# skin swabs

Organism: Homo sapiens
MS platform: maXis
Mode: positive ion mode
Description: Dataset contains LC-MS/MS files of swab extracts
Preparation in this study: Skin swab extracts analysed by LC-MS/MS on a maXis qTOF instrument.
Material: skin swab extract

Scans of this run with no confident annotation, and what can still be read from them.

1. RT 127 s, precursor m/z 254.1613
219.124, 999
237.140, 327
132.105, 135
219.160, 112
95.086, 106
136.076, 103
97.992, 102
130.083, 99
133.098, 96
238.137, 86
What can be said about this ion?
Neutral losses: H2O + NH3 to 219.124. Fragments with one fitting formula: 95.086 C7H11+. No formula scored well. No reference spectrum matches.

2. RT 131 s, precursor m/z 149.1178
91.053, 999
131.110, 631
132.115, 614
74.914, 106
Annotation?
Ion formula C7H17O3+; adduct and structure open. This scan alone may not settle the call.

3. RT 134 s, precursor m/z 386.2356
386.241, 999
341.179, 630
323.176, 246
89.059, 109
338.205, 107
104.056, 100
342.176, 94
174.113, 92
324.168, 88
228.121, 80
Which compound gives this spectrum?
Neutral losses: C2H7N to 341.179. Fragments with one fitting formula: 89.059 C4H9O2+. Commonly read as 89.059 (polyethylene glycol unit), though other structures fit. No formula scored well. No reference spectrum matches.

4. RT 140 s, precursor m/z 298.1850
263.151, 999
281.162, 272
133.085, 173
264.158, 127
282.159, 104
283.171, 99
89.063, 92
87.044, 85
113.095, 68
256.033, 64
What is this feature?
Candidate ion formulas, none certain: C12H28NO7+ (61% of fragment height). Under C12H28NO7+: main product ions: 281.162 C12H25O7+, 263.151 C12H23O6+, 133.085 C6H13O3+, 113.095 C7H13O+, 87.044 C4H7O2+. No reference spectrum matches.

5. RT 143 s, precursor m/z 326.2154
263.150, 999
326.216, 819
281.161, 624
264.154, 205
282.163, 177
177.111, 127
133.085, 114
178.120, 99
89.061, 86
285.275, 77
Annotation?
Fragments with one fitting formula: 89.061 C4H9O2+. Candidate ion formulas, none certain: C14H32NO7+ (61% of fragment height). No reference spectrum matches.

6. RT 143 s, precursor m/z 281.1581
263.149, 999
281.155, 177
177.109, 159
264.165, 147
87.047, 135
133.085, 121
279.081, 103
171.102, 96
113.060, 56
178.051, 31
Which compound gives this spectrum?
Neutral losses: H2O to 263.149. Candidate ion formulas, none certain: C12H25O7+ (53% of fragment height); C13H21N4O3+ (70% of fragment height). Top candidate: [M+H]+ of C12H24O7. Under C12H25O7+: fragments: 263.149 C12H23O6+, 171.102 C9H15O3+, 133.085 C6H13O3+, 113.060 C6H9O2+. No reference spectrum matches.

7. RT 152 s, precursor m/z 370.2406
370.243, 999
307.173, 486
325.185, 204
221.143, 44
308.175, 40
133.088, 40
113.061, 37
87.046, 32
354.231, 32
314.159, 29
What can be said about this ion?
Ion formula probably C16H36NO8+. This ion alone may not settle the call.
Annotated peaks: 370.243: C16H36NO8+ precursor; 325.185: C14H29O8+ (loss of C2H7N); 307.173: C14H27O7+ (loss of C2H9NO); 133.088: C6H13O3+; 113.061: C6H9O2+

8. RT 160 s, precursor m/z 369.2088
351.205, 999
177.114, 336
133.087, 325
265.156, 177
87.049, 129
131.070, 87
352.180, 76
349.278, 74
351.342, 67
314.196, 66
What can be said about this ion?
Candidate ion formulas, none certain: C17H29N4O5+ (68% of fragment height). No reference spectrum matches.

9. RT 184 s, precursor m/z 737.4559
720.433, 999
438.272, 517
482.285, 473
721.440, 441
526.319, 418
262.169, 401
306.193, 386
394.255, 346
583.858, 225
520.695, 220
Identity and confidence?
Neutral losses: NH3 to 720.433. Candidate ion formulas, none certain: C39H65N2O11+ (79% of fragment height). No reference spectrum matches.

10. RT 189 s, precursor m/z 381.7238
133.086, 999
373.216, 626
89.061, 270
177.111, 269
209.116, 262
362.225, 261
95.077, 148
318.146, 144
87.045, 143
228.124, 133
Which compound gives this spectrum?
Fragments with one fitting formula: 89.061 C4H9O2+, 87.045 C4H7O2+. Commonly read as 89.061 (polyethylene glycol unit), though other structures fit. No formula scored well. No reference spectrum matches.

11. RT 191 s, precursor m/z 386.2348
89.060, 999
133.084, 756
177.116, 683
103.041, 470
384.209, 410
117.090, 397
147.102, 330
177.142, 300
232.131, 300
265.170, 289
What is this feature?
Ion formula probably C16H36NO9+. The call may need more than this one scan.

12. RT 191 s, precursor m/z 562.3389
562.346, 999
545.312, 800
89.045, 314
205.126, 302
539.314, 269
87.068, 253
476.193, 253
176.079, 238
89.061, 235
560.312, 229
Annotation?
Neutral losses: NH3 to 545.312. Fragments with one fitting formula: 89.061 C4H9O2+. Commonly read as 89.061 (polyethylene glycol unit), though other structures fit. No formula scored well. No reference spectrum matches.

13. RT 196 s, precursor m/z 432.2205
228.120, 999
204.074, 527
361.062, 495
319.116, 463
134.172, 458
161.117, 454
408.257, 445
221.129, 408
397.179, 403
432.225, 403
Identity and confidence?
No formula scored well. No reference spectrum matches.

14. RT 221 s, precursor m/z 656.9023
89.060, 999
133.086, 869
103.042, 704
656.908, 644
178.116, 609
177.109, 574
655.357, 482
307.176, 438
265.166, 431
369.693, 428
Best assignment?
Fragments with one fitting formula: 89.060 C4H9O2+. Commonly read as 89.060 (polyethylene glycol unit), though other structures fit. No formula scored well. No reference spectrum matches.

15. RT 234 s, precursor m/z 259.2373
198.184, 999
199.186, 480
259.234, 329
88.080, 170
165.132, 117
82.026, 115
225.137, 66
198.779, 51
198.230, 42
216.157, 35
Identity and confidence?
Likely formula C14H30N2O2 ([M+H]+, ion C14H31N2O2+). This scan alone may not settle the call.
Possible structures for C14H30N2O2 [M+H]+ (probability): N-[2-(2-hydroxyethylamino)ethyl]decanamide, CCCCCCCCCC(=O)NCCNCCO, p=34%; none of these, p=66%
Annotated peaks: 198.184: C12H24NO+ (loss of C2H7NO)

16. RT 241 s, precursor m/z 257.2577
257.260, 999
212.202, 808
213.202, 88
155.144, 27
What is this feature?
Likely formula C15H32N2O ([M+H]+, ion C15H33N2O+). This scan alone may not settle the call.
Possible structures for C15H32N2O [M+H]+ (probability): N-[3-(dimethylamino)propyl]decanamide, CCCCCCCCCC(=O)NCCCN(C)C, p=23%; N-[2-(dimethylamino)ethyl]undecanamide, CCCCCCCCCCC(=O)NCCN(C)C, p=6%; none of these, p=71%
Annotated peaks: 257.260: C15H33N2O+ precursor; 212.202: C13H26NO+ (loss of C2H7N)

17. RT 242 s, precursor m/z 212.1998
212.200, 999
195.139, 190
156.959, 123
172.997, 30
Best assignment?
Ion formula probably C13H26NO+.

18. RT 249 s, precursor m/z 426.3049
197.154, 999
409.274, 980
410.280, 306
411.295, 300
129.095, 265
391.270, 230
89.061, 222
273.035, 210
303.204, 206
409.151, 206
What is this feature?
Neutral losses: H2O + NH3 to 391.270. Fragments with one fitting formula: 89.061 C4H9O2+. Commonly read as 89.061 (polyethylene glycol unit), though other structures fit. No formula scored well. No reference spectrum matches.

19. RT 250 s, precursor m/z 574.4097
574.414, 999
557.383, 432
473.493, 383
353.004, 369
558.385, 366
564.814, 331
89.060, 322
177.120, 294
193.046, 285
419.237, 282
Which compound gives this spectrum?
Neutral losses: NH3 to 557.383. Fragments with one fitting formula: 89.060 C4H9O2+. Commonly read as 89.060 (polyethylene glycol unit), though other structures fit. No formula scored well. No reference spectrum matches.

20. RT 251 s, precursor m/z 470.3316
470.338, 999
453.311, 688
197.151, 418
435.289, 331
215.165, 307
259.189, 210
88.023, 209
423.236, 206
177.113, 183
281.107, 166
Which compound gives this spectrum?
No formula scored well. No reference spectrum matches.

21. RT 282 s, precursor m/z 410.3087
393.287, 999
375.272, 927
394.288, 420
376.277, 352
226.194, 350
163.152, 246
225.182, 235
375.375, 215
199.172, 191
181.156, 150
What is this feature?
Neutral losses: H2O + NH3 to 375.272. No formula scored well. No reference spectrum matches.

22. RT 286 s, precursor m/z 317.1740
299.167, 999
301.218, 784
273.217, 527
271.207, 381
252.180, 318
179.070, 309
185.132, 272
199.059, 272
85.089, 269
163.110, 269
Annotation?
Ion formula probably C19H25O4+. Possibly formed in the source. Much of the strong signal is not assigned to this ion.

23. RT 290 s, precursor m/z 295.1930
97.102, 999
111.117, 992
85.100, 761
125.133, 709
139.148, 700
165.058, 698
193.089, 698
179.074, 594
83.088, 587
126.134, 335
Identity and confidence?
Ion formula probably C14H31O4S+.
Possible structures for C14H30O4S [M+H]+ (probability): 6-hydroxytetradecane-4-sulfonic acid, CCCCCCCCC(O)CC(CCC)S(=O)(=O)O, p=5%; 10-hydroxytetradecane-4-sulfonic acid, CCCCC(O)CCCCCC(CCC)S(=O)(=O)O, p=5%; 3-hydroxytetradecane-7-sulfonic acid, CCCCCCCC(CCCC(O)CC)S(=O)(=O)O, p=5%; 8-hydroxytetradecane-3-sulfonic acid, CCCCCCC(O)CCCCC(CC)S(=O)(=O)O, p=3%; none of these, p=82%
Annotated peaks: 193.089: C8H17O3S+ (loss of C6H14O); 179.074: C7H15O3S+ (loss of C7H16O); 165.058: C6H13O3S+ (loss of C8H18O); 139.148: C10H19+ (loss of C4H12O4S); 125.133: C9H17+ (loss of C5H14O4S); 111.117: C8H15+ (loss of C6H16O4S); 97.102: C7H13+ (loss of C7H18O4S); 85.100: C6H13+

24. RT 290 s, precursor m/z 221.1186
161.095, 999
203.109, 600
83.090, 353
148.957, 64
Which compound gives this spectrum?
Ion formula probably C13H17O3+.
Possible structures for C13H16O3 [M+H]+ (probability): COc1cccc2c1CCC(O)(C(C)=O)C2, p=26%; none of these, p=74%
Annotated peaks: 161.095: C11H13O+ (loss of C2H4O2)

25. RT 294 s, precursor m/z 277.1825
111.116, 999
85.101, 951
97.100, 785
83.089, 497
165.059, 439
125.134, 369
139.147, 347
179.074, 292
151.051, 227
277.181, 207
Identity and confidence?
Ion formula probably C14H29O3S+.
Possible structures (probability): sodium-tetradecyl-sulfate, CCCCC(CC)CCC(CC(C)C)OS(=O)(=O)O as [M+H-H2O]+, p=10%; 4,4-bis(2-methylpropyl)cyclohexane-1-sulfonic acid, CC(C)CC1(CC(C)C)CCC(S(=O)(=O)O)CC1 as [M+H]+, p=7%; 1,2-bis(2-methylpropyl)cyclohexane-1-sulfonic acid, CC(C)CC1CCCCC1(CC(C)C)S(=O)(=O)O as [M+H]+, p=4%; none of these, p=79%
Annotated peaks: 179.074: C7H15O3S+ (loss of C7H14); 165.059: C6H13O3S+ (loss of C8H16); 139.147: C10H19+ (loss of C4H10O3S); 125.134: C9H17+ (loss of C5H12O3S); 111.116: C8H15+ (loss of C6H14O3S); 97.100: C7H13+ (loss of C7H16O3S); 85.101: C6H13+ (loss of C8H16O3S)

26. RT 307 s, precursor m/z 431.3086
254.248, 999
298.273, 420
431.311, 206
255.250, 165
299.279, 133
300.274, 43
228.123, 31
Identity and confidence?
[M+H]+ of C22H42N2O6; a weak lead is CCCCCCCCCCCCCC(=O)N(CCO)CCN(CC(=O)O)CC(=O)O or something close to it.
Possible structures for C22H42N2O6 [M+H]+ (probability): CCCCCCCCCCCCCC(=O)N(CCO)CCN(CC(=O)O)CC(=O)O, p=60%; none of these, p=40%
Annotated peaks: 431.311: C22H43N2O6+ precursor; 298.273: C18H36NO2+ (loss of C4H7NO4); 254.248: C16H32NO+ (loss of C6H11NO5)

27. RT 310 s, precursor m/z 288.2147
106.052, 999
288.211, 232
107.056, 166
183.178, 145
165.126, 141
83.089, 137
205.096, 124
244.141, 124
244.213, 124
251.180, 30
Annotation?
Ion formula probably C15H30NO4+.
Annotated peaks: 106.052: C3H8NO3+ (loss of C12H22O)

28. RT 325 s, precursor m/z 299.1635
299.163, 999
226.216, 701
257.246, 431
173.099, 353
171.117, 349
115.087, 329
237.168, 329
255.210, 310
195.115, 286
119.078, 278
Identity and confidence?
Ion formula probably C17H24NaO3+. This ion alone may not settle the call. Much of the strong signal is not assigned to this ion.

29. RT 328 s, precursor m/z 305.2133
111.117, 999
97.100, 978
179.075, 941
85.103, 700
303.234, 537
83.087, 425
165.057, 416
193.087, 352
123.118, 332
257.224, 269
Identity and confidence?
Ion formula probably C16H33O3S+. This scan alone may not settle the call.
Annotated peaks: 193.087: C8H17O3S+ (loss of C8H16); 179.075: C7H15O3S+ (loss of C9H18); 165.057: C6H13O3S+ (loss of C10H20); 123.118: C9H15+ (loss of C7H18O3S); 111.117: C8H15+ (loss of C8H18O3S); 97.100: C7H13+; 85.103: C6H13+; 83.087: C6H11+

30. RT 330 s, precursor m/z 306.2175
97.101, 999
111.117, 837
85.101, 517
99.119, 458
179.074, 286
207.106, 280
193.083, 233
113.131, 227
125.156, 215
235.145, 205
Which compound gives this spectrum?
Fragments with one fitting formula: 113.131 C8H17+, 111.117 C8H15+, 97.101 C7H13+, 85.101 C6H13+. Candidate ion formulas, none certain: C17H28N3O2+ (63% of fragment height). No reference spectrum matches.

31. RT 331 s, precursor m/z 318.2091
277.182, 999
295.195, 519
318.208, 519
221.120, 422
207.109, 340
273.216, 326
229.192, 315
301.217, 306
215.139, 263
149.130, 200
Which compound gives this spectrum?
No formula scored well. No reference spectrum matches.

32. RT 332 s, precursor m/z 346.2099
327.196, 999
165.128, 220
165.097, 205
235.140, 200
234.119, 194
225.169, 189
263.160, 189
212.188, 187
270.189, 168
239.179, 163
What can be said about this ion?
Ion formula probably C21H29O4+. What was isolated is the M+1 isotope of that ion.

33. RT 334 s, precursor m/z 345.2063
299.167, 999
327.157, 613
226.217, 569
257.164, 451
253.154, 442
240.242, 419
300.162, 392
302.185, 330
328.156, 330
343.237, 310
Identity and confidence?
Ion formula probably C21H29O4+. Much of the strong signal is not assigned to this ion.

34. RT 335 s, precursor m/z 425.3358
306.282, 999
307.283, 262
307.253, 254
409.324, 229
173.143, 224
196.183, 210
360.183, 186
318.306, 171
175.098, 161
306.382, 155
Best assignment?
Candidate ion formulas, none certain: C24H45N2O4+ (54% of fragment height). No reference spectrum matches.
